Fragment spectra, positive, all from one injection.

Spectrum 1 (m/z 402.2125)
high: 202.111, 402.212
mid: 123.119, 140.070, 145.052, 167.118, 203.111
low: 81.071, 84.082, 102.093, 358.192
Fragments with one fitting formula: 123.119 C9H15+, 84.082 C5H10N+, 81.071 C6H9+. tR 105 s.

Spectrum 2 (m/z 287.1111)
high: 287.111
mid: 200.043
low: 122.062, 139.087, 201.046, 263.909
C12H16N4NaO3+; most likely C12H16N4O3 as [M+Na]+. No structure assigned. This ion alone may not settle the call. tR 106 s.
Peaks:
  122.062 C7H8NO+
  139.087 C7H11N2O+
  200.043 C8H7N3NaO2+
  287.111 precursor

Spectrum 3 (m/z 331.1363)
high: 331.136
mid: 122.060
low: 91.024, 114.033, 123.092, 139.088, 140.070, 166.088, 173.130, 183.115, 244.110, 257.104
Ion formula C13H24NaO8+; adduct and structure open. This ion alone may not settle the call. tR 106 s.

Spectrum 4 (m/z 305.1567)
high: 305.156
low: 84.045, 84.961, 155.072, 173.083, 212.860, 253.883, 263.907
C12H26NaO7+; most likely C12H26O7 as [M+Na]+. No structure assigned. tR 98 s.

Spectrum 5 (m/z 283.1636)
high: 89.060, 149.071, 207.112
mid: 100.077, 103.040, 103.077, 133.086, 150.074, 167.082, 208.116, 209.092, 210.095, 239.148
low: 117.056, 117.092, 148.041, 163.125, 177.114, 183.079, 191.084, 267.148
Tentative composition C14H23N2O4+. tR 106 s.
Peaks:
  100.077 C5H10NO+
  103.040 C4H7O3+
  103.077 C5H11O2+
  117.056 C5H9O3+
  117.092 C6H13O2+
  148.041 C8H6NO2+
  149.071 C8H9N2O+
  163.125 C10H15N2+
  167.082 C8H11N2O2+
  207.112 C11H15N2O2+
  209.092 C10H13N2O3+

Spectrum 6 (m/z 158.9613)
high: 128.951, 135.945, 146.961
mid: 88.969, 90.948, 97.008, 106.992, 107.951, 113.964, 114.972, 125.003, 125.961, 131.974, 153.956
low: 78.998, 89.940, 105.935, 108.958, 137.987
Reads as inorganic or metal-containing ion. tR 110 s.

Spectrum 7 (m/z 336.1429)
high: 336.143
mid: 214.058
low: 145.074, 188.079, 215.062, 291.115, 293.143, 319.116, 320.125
C16H19N5NaO2+; most likely C16H19N5O2 as [M+Na]+. No structure assigned. tR 104 s.
Peaks:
  188.079 C8H11N3NaO+
  214.058 C9H9N3NaO2+
  319.116 C16H16N4NaO2+
  336.143 precursor

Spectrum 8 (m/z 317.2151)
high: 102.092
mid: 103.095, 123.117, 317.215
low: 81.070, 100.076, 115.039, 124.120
C16H30NO5+; most likely C16H29NO5 as [M+H]+. No structure assigned. The selected precursor is its M+1 isotope peak. tR 101 s.

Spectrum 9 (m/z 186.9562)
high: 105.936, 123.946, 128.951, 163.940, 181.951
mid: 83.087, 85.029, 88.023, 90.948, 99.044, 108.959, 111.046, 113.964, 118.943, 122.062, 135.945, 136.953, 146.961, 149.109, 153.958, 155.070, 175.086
Reads as inorganic or metal-containing ion. tR 109 s.

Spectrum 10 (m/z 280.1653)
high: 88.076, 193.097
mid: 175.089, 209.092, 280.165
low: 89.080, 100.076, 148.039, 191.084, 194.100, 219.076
C14H22N3O3+; most likely C14H21N3O3 as [M+H]+. No structure assigned. tR 105 s.
Peaks:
  88.076 C4H10NO+
  100.076 C5H10NO+
  148.039 C8H6NO2+
  175.089 C10H11N2O+
  193.097 C10H13N2O2+
  209.092 C10H13N2O3+
  280.165 precursor

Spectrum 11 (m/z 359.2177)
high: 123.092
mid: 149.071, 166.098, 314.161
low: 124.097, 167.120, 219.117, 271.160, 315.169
Tentative composition C18H27N6O2+. tR 100 s.
Peaks:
  123.092 C7H11N2+
  149.071 C8H9N2O+
  166.098 C8H12N3O+
  167.120 C9H15N2O+
  314.161 C16H20N5O2+

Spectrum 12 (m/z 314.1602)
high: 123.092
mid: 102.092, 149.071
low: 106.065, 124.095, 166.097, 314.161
Unknown. tR 99 s.

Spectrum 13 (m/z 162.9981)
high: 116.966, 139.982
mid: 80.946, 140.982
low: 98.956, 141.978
Reads as inorganic or metal-containing ion. tR 105 s.

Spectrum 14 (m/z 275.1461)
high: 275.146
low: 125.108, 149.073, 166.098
Ion formula C11H24NaO6+; adduct and structure open. This ion alone may not settle the call. tR 104 s.

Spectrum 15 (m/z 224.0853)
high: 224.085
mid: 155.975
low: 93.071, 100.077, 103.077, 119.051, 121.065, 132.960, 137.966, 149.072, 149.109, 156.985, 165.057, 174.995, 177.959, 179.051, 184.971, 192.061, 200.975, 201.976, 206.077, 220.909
Losses from the precursor: H2O to 206.077, CH4O to 192.061. Fragments with one fitting formula: 93.071 C7H9+. tR 98 s.

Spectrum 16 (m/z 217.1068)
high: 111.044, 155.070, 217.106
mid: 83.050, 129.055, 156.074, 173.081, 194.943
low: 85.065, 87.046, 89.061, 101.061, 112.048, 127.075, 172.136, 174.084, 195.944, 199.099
Tentative composition C10H17O5+. tR 101 s.
Peaks:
  83.050 C5H7O+
  85.065 C5H9O+
  87.046 C4H7O2+
  89.061 C4H9O2+
  101.061 C5H9O2+
  111.044 C6H7O2+
  127.075 C7H11O2+
  129.055 C6H9O3+
  173.081 C8H13O4+
  199.099 C10H15O4+
  217.106 precursor

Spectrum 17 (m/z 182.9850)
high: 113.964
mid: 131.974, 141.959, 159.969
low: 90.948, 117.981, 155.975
Reads as inorganic or metal-containing ion. tR 106 s.

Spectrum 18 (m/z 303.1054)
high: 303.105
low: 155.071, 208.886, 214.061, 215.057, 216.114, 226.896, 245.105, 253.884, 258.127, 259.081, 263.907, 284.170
Tentative composition C11H20NaO8+. A better scan would help confirm this. tR 99 s.

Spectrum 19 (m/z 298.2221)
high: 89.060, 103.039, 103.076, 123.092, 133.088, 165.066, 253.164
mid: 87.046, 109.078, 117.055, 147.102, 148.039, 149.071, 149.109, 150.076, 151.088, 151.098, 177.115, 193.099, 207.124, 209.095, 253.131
Tentative composition C13H32NO6+. A better scan would help confirm this. tR 107 s.
Peaks:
  87.046 C4H7O2+
  89.060 C4H9O2+
  103.039 C4H7O3+
  103.076 C5H11O2+
  117.055 C5H9O3+
  147.102 C7H15O3+
  151.098 C6H15O4+
  253.164 C11H25O6+

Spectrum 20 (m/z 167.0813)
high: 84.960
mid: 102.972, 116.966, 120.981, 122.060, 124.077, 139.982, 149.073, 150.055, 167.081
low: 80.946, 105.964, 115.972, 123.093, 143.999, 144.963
C8H11N2O2+; most likely C8H10N2O2 as [M+H]+. No structure assigned. Some main peaks are unassigned, so the spectrum may be mixed. tR 107 s.

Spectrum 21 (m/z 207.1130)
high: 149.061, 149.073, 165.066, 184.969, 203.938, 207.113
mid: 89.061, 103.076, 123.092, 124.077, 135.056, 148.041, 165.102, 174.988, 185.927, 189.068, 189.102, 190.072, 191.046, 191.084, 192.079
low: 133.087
C11H15N2O2+; most likely C11H14N2O2 as [M+H]+. No structure assigned. tR 106 s.
Peaks:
  103.076 C5H11O2+
  123.092 C7H11N2+
  124.077 C7H10NO+
  135.056 C7H7N2O+
  148.041 C8H6NO2+
  149.061 C9H9O2+
  149.073 C8H9N2O+
  165.066 C8H9N2O2+
  165.102 C9H13N2O+
  189.102 C11H13N2O+
  207.113 precursor

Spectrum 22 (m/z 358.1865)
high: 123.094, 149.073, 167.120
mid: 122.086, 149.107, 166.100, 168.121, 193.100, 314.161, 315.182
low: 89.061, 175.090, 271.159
C18H24N5O3+; most likely C18H23N5O3 as [M+H]+. No structure assigned. tR 105 s.
Peaks:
  123.094 C7H11N2+
  149.073 C8H9N2O+
  149.107 C9H13N2+
  193.100 C15H13+
  271.159 C15H19N4O+
  314.161 C16H20N5O2+
  315.182 C17H23N4O2+

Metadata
Sample origin: Homo sapiens
Mass spectrometer: Q Exactive
Study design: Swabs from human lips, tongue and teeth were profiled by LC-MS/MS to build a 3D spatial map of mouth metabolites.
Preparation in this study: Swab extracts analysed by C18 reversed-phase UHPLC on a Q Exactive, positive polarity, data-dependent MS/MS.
Material: mouth swab
Method: C18 RP-UHPLC, Q Exactive, positive mode
Study: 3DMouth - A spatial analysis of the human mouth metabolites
Keywords: Human, Swab, Mouth, Teeth
Repository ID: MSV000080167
